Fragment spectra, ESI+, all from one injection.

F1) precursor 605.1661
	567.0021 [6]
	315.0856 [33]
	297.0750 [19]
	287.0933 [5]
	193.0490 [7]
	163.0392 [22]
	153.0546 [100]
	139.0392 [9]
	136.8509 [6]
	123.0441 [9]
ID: Likely formula C32H28O12 ([M+H]+, ion C32H29O12+). Retention 204 s.

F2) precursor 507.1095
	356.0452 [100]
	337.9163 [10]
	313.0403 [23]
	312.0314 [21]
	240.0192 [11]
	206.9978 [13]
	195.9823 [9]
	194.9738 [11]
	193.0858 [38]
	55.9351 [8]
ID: Best ion formula, uncertain: C21H24NaO13+. Another ion of the same compound would help confirm this. Retention 204 s.

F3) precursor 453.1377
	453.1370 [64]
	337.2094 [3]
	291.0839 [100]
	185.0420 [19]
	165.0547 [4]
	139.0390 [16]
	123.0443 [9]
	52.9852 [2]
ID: Small ions: 139.0390 C7H7O3+, 123.0443 C7H7O2+. Formula candidates: C19H26NaO11+ 0.13. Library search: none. Retention 203 s.

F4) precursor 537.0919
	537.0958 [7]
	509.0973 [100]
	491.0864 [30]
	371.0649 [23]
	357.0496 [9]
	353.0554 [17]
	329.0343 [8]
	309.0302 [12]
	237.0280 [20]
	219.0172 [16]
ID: Neutral losses: CO to 509.0973, CH2O2 to 491.0864. Formula: undetermined. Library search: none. Retention 198 s.

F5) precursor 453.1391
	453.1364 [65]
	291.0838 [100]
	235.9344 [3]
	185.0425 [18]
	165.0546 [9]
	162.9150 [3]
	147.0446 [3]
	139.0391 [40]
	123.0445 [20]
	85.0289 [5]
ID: Small ions: 139.0391 C7H7O3+, 123.0445 C7H7O2+. Formula: undetermined. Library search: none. Retention 202 s.

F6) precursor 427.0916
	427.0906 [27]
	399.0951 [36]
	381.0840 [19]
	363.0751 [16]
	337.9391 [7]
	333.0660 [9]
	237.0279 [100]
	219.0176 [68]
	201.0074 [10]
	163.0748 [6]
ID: Likely metal adduct ion. Retention 205 s.

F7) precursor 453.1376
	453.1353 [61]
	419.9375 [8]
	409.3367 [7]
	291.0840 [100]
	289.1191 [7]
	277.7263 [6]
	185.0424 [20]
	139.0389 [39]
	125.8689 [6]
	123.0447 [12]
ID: Neutral losses: C6H10O5 to 291.0840. Small ions: 139.0389 C7H7O3+, 123.0447 C7H7O2+. Formula candidates: C19H26NaO11+ 0.10. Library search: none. Retention 204 s.

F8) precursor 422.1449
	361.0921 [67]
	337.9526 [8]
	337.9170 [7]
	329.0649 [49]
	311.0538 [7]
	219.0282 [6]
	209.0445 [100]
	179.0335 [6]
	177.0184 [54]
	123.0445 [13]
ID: Best ion formula, uncertain: C20H24NO9+. Retention 206 s.

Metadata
Source: Prunus africana
MS platform: Orbitrap Fusion
Setting: botanical garden, adult live plants
Material: leaf
Data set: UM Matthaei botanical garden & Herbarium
Keywords: Plant peptides
